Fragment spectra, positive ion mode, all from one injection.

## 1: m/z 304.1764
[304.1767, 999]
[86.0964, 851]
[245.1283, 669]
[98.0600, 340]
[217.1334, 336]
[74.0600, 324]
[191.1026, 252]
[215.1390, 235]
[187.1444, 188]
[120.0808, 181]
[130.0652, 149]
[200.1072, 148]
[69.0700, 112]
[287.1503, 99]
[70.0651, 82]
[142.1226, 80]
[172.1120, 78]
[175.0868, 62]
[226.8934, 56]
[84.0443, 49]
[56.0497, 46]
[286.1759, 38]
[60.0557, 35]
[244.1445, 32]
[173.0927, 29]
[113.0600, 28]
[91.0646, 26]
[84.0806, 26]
Tentatively N=C(N)NCCCC1NC(=O)C(Cc2ccccc2)NC1=O or a related isomer (C15H21N5O2, [M+H]+). Confidence 0.56. It comes off at 2.8 min.
Peak assignments: 304.1767: C15H22N5O2+ (precursor); 287.1503: C15H19N4O2+ loss of NH3; 245.1283: C14H17N2O2+ loss of CH5N3; 217.1334: C13H17N2O+ loss of C2H5N3O; 200.1072: C13H14NO+; 187.1444: C9H19N2O2+; 175.0868: C10H11N2O+; 172.1120: C12H14N+; 142.1226: C8H16NO+; 130.0652: C9H8N+; 120.0808: C8H10N+; 98.0600: C5H8NO+; 86.0964: C5H12N+; 84.0443: C4H6NO+; 74.0600: C3H8NO+; 70.0651: C4H8N+; 69.0700: C5H9+; 56.0497: C3H6N+
Possible structures for C15H21N5O2 [M+H]+ (probability): N=C(N)NCCCC1NC(=O)C(Cc2ccccc2)NC1=O: 56%; something else: 44%

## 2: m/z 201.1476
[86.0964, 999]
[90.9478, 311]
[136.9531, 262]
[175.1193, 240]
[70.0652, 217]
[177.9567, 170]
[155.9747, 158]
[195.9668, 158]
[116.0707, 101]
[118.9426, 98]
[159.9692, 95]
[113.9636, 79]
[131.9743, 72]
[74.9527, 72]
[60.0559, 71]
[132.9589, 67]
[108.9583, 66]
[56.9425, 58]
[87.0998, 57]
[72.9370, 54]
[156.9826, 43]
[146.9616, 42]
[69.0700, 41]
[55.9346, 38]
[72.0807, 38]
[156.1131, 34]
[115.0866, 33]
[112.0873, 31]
Formula: undetermined. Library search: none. It comes off at 2.8 min.

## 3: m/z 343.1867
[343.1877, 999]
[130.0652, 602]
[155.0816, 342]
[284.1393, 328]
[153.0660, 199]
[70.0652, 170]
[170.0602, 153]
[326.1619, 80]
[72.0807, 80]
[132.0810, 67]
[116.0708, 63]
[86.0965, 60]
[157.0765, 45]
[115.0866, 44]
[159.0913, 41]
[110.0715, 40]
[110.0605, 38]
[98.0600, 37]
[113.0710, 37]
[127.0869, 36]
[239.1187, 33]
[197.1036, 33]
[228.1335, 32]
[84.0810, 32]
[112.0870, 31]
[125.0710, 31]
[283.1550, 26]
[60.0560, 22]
Tentatively NC(N)=NCCCC1NC(=O)C(Cc2c[nH]c3ccccc23)NC1=O or a related isomer (C17H22N6O2, [M+H]+). Likely class: Indoles and derivatives. Confidence 0.60. It comes off at 2.8 min.
Peak assignments: 343.1877: C17H23N6O2+ (precursor); 326.1619: C17H20N5O2+ loss of NH3; 284.1393: C16H18N3O2+ loss of CH5N3; 283.1550: C16H19N4O+ loss of CH4N2O; 239.1187: C15H15N2O+; 197.1036: C8H13N4O2+; 170.0602: C11H8NO+; 159.0913: C10H11N2+; 157.0765: C10H9N2+; 155.0816: C7H11N2O2+; 153.0660: C7H9N2O2+; 132.0810: C9H10N+; 130.0652: C9H8N+; 127.0869: C6H11N2O+; 125.0710: C6H9N2O+; 116.0708: C5H10NO2+; 115.0866: C5H11N2O+; 113.0710: C5H9N2O+; 112.0870: C5H10N3+; 110.0715: C5H8N3+; 110.0605: C6H8NO+; 98.0600: C5H8NO+; 86.0965: C5H12N+; 84.0810: C5H10N+; 72.0807: C4H10N+; 70.0652: C4H8N+
Possible structures for C17H22N6O2 [M+H]+ (probability): NC(N)=NCCCC1NC(=O)C(Cc2c[nH]c3ccccc23)NC1=O: 60%; something else: 40%

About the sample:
Species: Mus musculus
Acquired on: Q Exactive
Study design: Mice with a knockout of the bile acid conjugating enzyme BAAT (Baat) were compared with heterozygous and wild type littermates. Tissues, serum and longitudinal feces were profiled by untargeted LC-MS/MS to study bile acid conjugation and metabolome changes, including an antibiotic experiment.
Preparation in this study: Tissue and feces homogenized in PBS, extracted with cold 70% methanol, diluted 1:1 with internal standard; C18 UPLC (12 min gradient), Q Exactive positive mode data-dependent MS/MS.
Extract: 70% methanol
Material: cecum
Dataset: BAAT knockout mouse metabolome
